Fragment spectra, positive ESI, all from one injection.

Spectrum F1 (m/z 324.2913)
186.2215:100 95.0858:62[C7H11+] 109.1011:37[C8H13+] 107.0863:31[C8H11+] 81.0713:29 91.0544:29[C7H7+] 135.1162:26
ID: Ion formula C20H38NO2+; adduct and structure open. Eluted at 7.3 min.

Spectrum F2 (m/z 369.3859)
324.3265:100[C21H42NO+ loss of C2H7N] 325.3272:26 283.2651:13 369.3807:12 326.3333:6 80.9472:6 95.0863:6[C7H11+]
ID: [M+H]+ of C23H48N2O; probably Stearamidopropyl dimethylamine, CCCCCCCCCCCCCCCCCC(=O)NCCCN(C)C or a near isomer. Class: Fatty Acyls. Eluted at 7.3 min.
Possible structures for C23H48N2O [M+H]+ (probability): Stearamidopropyl dimethylamine, CCCCCCCCCCCCCCCCCC(=O)NCCCN(C)C, p=0.80; not listed, p=0.20

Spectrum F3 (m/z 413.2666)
413.2670:100[precursor] 161.1351:2 411.2473:1 187.1492:1[C14H19+] 105.0685:1 201.1648:1[C15H21+] 147.1211:1 109.0997:1 123.1155:1 247.1699:1[C16H23O2+] 357.2749:1 215.1834:1 121.0987:1 385.1829:1 235.1690:1[C13H24NaO2+] 91.0556:1[C7H7+] 261.1866:1[C17H25O2+] 107.0879:1 159.1141:1 321.2623:1
ID: Ion formula probably C24H38NaO4+. Class: Steroids and steroid derivatives. Eluted at 5.6 min.
Possible structures for C24H38O4 [M+Na]+ (probability): Apocholic acid, CC(CCC(=O)O)C1CCC2=C3CCC4CC(O)CCC4(C)C3CC(O)C21C, p=0.32; 3alpha,7alpha-Dihydroxy-5beta-chol-16-en-24-oic Acid, CC(CCC(=O)O)C1=CCC2C3C(O)CC4CC(O)CCC4(C)C3CCC12C, p=0.03; not listed, p=0.65

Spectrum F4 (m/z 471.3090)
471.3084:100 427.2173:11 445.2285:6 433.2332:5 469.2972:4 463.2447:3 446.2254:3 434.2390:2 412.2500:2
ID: Ion formula probably C27H44NaO5+. This ion alone may not settle the call. Eluted at 5.9 min.

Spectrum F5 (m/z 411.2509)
411.2502:100[precursor] 395.2944:11 147.1169:5[C11H15+] 187.1482:5[C14H19+] 197.1308:4 397.3109:4 157.1011:4[C12H13+] 159.1176:3[C12H15+] 396.2968:3 199.1499:3[C15H19+] 133.0998:3 97.1021:3[C7H13+] 253.1972:3[C19H25+] 295.2073:3[C21H27O+] 341.2498:3[C23H33O2+ loss of CH3NaO2] 171.1221:3 287.2073:3 95.0866:3[C7H11+] 145.0996:2 163.1136:2 169.0988:2 183.1210:2
ID: Ion formula probably C24H36NaO4+. Eluted at 5.9 min.
Possible structures for C24H36O4 [M+Na]+ (probability): C=CC1(C)CCC2C(=CCC3C(C)(COC(C)=O)CC(OC(C)=O)CC23C)C1, p=0.08; CC12CCC(=O)CC1(O)C1CC1C1C2CCC2(C)C1C1CC1C2(O)CCCO, p=0.05; not listed, p=0.87

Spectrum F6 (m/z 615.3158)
313.1528:100 325.1534:43 202.0854:43[C10H13NNaO2+] 615.3166:30[precursor] 314.1574:18 326.1566:10 490.2336:9 593.3364:9 203.0879:8 180.1026:5[C10H14NO2+] 281.1613:5 367.1628:3 188.0701:3 190.0858:3
ID: [M+Na]+ of C33H44N4O6, probably Urobilinogen, CCC1=C(C)C(Cc2[nH]c(Cc3[nH]c(CC4NC(=O)C(C)=C4CC)c(C)c3CCC(=O)O)c(CCC(=O)O)c2C)NC1=O. Class: Tetrapyrroles and derivatives. Eluted at 5.5 min.
Possible structures for C33H44N4O6 [M+Na]+ (probability): Urobilinogen, CCC1=C(C)C(Cc2[nH]c(Cc3[nH]c(CC4NC(=O)C(C)=C4CC)c(C)c3CCC(=O)O)c(CCC(=O)O)c2C)NC1=O, p=0.71; CCC1=C(C)C(Cc2[nH]c(Cc3[nH]c(CC4NC(=O)C(CC)=C4C)c(C)c3CCC(=O)O)c(CCC(=O)O)c2C)NC1=O, p=0.08; not listed, p=0.21

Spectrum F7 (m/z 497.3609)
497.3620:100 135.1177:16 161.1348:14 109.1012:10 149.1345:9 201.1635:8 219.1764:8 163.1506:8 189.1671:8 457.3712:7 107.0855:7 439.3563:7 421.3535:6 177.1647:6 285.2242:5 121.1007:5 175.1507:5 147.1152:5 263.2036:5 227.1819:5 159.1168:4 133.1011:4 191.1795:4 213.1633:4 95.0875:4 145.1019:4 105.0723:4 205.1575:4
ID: Ion formula probably C32H49O4+. A better scan would help confirm this. Eluted at 6.5 min.

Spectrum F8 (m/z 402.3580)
283.2651:100[C18H35O2+] 284.2672:21 402.3575:9[precursor] 311.2961:6[C20H39O2+ loss of C3H9NO2] 109.1043:6 135.1181:4 367.2960:3
ID: Tentatively 2-hexadecanoyloxyethyl-bis(2-hydroxyethyl)-methylazanium, CCCCCCCCCCCCCCCC(=O)OCC[N+](C)(CCO)CCO or a related isomer (C23H48NO4, [M]+). Eluted at 6.8 min.
Possible structures (probability): 2-hexadecanoyloxyethyl-bis(2-hydroxyethyl)-methylazanium, CCCCCCCCCCCCCCCC(=O)OCC[N+](C)(CCO)CCO as [M]+, p=0.69; 2-[2-[2-(methylamino)ethoxy]ethoxy]ethyl hexadecanoate, CCCCCCCCCCCCCCCC(=O)OCCOCCOCCNC as [M+H]+, p=0.05; not listed, p=0.26

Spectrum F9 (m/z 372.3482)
283.2634:100[C18H35O2+ loss of C4H11NO] 284.2677:26 372.3507:10[precursor] 124.0922:4 107.0853:4
ID: [M]+ of C22H46NO3; probably 2-hexadecanoyloxyethyl-(2-hydroxyethyl)-dimethylazanium, CCCCCCCCCCCCCCCC(=O)OCC[N+](C)(C)CCO or a near isomer. Eluted at 6.9 min.
Possible structures for C22H46NO3 [M]+ (probability): 2-hexadecanoyloxyethyl-(2-hydroxyethyl)-dimethylazanium, CCCCCCCCCCCCCCCC(=O)OCC[N+](C)(C)CCO, p=0.72; not listed, p=0.28

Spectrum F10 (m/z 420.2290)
295.1445:100[C18H19N2O2+] 166.0870:31[C9H12NO2+] 296.1477:22 130.0656:18[C9H8N+] 180.1029:11[C10H14NO2+] 280.1220:4 164.0715:3 277.1405:3
ID: Ion formula probably C25H30N3O3+. Eluted at 5.2 min.

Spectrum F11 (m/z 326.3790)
326.3784:100[precursor] 186.2221:38[C12H28N+] 187.2255:3 77.0071:3
ID: [M]+ of C22H48N; probably Didecyl-dimethylammonium, CCCCCCCCCC[N+](C)(C)CCCCCCCCCC or a near isomer. Class: Organonitrogen compounds. Eluted at 7.3 min.
Possible structures for C22H48N [M]+ (probability): Didecyl-dimethylammonium, CCCCCCCCCC[N+](C)(C)CCCCCCCCCC, p=0.74; dimethyl-bis(8-methylnonyl)azanium, CC(C)CCCCCCC[N+](C)(C)CCCCCCCC(C)C, p=0.04; not listed, p=0.22

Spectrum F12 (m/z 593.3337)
180.1029:100[C10H14NO2+] 303.1712:56[C17H23N2O3+] 304.1748:12 181.1066:12 343.1664:12[C19H23N2O4+] 468.2501:10[C26H34N3O5+] 344.1740:8 124.0766:7[C7H10NO+]
ID: [M+H]+ of C33H44N4O6; best candidate, uncertain: Urobilinogen, CCC1=C(C)C(Cc2[nH]c(Cc3[nH]c(CC4NC(=O)C(C)=C4CC)c(C)c3CCC(=O)O)c(CCC(=O)O)c2C)NC1=O. Eluted at 5.5 min.
Possible structures for C33H44N4O6 [M+H]+ (probability): Urobilinogen, CCC1=C(C)C(Cc2[nH]c(Cc3[nH]c(CC4NC(=O)C(C)=C4CC)c(C)c3CCC(=O)O)c(CCC(=O)O)c2C)NC1=O, p=0.69; CCC1=C(C)C(Cc2[nH]c(Cc3[nH]c(CC4NC(=O)C(CC)=C4C)c(C)c3CCC(=O)O)c(CCC(=O)O)c2C)NC1=O, p=0.06; not listed, p=0.25

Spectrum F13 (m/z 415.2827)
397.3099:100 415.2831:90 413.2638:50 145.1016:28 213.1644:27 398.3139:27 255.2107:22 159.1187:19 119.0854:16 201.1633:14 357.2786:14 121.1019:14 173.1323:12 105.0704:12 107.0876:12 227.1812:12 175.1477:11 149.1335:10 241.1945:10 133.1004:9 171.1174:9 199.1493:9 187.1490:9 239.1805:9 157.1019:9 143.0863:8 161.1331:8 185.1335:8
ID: Ion formula C24H40NaO4+; adduct and structure open. Eluted at 6.2 min.

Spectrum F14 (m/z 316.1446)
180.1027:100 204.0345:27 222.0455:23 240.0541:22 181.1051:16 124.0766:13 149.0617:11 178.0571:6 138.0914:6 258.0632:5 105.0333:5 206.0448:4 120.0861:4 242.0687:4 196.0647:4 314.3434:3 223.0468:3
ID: Likely calcium adduct ion: CaC13H26NO5+. Eluted at 5.5 min.

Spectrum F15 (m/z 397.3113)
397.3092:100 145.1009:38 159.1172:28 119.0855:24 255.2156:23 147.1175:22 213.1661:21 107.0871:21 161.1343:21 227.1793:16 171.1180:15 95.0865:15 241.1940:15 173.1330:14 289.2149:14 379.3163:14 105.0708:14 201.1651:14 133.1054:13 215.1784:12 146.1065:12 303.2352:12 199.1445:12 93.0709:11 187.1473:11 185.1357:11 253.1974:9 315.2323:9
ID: Fragments with one fitting formula: 173.1330 C13H17+, 171.1180 C13H15+, 159.1172 C12H15+, 147.1175 C11H15+, 119.0855 C9H11+, 105.0708 C8H9+, 95.0865 C7H11+, 93.0709 C7H9+. Eluted at 6.2 min.

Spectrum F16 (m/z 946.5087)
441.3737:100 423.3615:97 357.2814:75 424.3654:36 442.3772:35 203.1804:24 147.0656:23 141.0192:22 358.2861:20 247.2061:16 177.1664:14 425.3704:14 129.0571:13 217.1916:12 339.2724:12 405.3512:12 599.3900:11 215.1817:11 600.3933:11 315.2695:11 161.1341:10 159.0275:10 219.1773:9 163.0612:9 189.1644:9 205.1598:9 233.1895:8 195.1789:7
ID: Fragments with one fitting formula: 161.1341 C12H17+, 141.0192 C6H5O4+. Eluted at 5.4 min.

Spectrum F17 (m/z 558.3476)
504.3168:100[C29H46NO4S+ loss of 3 H2O] 505.3184:44 379.2985:36 126.0217:28[C2H8NO3S+] 250.1118:23[C10H20NO4S+] 253.1967:20[C19H25+] 534.3067:15 159.1177:14[C12H15+] 227.1789:13 502.2904:12 145.1018:12[C11H13+] 255.2059:11 213.1627:11 241.1967:10[C18H25+] 351.3105:9[C23H43S+] 173.1345:9 107.0874:9 281.2300:8[C18H33S+] 199.1484:8[C15H19+] 143.0858:8[C11H11+] 380.3044:7 189.1650:7[C14H21+] 506.3197:7 142.9360:6 242.2010:6 361.2896:6[C27H37+] 535.3063:6 396.2236:6[C21H34NO4S+]
ID: Tentatively CC(CCCC(C)C1CCC2C3C(O)CC4CC(O)CCC4(C)C3CC(O)C12C)C(=O)NCCS(=O)(=O)O or a related isomer (C29H51NO7S, [M+H]+). Class: Steroids and steroid derivatives. Eluted at 5.2 min.
Possible structures for C29H51NO7S [M+H]+ (probability): CC(CCCC(C)C1CCC2C3C(O)CC4CC(O)CCC4(C)C3CC(O)C12C)C(=O)NCCS(=O)(=O)O, p=0.27; CC(CCCC(C)C1C(O)CC2C3C(O)CC4CC(O)CCC4(C)C3CCC21C)C(=O)NCCS(=O)(=O)O (in silico), p=0.06; CC(CCCC(C)C1CCC2C3C(O)CC4CC(O)CC(O)C4(C)C3CCC12C)C(=O)NCCS(=O)(=O)O, p=0.05; not listed, p=0.62

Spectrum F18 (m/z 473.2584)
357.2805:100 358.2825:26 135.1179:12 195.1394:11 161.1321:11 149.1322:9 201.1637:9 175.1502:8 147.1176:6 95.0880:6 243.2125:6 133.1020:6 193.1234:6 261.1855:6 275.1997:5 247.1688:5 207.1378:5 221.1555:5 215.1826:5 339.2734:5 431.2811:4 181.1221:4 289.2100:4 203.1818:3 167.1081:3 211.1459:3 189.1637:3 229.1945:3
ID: Ion formula C24H41O7S+; adduct and structure open. Eluted at 5.3 min.

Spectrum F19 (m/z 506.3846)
470.3636:100[C30H48NO3+ loss of 2 H2O] 132.1030:97[C6H14NO2+] 339.2695:87 321.2592:52 471.3659:39 340.2725:28 215.1803:27[C16H23+] 86.0970:23[C5H12N+] 211.1483:23[C16H19+] 229.1598:22[C16H21O+] 214.1445:16[C11H20NO3+] 322.2601:15 133.1035:13 149.1327:13[C11H17+] 201.1650:13[C15H21+] 159.1184:13[C12H15+] 161.1327:11[C12H17+] 135.1176:11[C10H15+] 245.1919:10[C17H25O+] 297.2220:10 225.1649:9[C17H21+] 227.1798:9[C17H23+] 239.1790:9 177.1276:9[C12H17O+] 147.1165:9 231.1751:9[C16H23O+] 199.1496:9[C15H19+] 145.1009:8[C11H13+]
ID: [M+H]+ of C30H51NO5; probably leucinodeoxycholic acid, CC(C)CC(NC(=O)CCC(C)C1CCC2C3CCC4CC(O)CCC4(C)C3CC(O)C12C)C(=O)O or a near isomer. Class: Steroids and steroid derivatives. Eluted at 6.3 min.
Possible structures for C30H51NO5 [M+H]+ (probability): leucinodeoxycholic acid, CC(C)CC(NC(=O)CCC(C)C1CCC2C3CCC4CC(O)CCC4(C)C3CC(O)C12C)C(=O)O, p=0.75; Ile-DCA, CCC(C)C(NC(=O)CCC(C)C1CCC2C3CCC4CC(O)CCC4(C)C3CC(O)C12C)C(=O)O, p=0.03; not listed, p=0.22

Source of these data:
Sample origin: Acinonyx jubatus
Mass spectrometer: maXis
Material: feces
Extract: 50% methanol
Method: C18 UHPLC, maXis Q-TOF, positive mode
Treatment: beef-only diet
Study: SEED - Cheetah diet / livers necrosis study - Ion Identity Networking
Keywords: cheetah, liver, diet, food, fecal
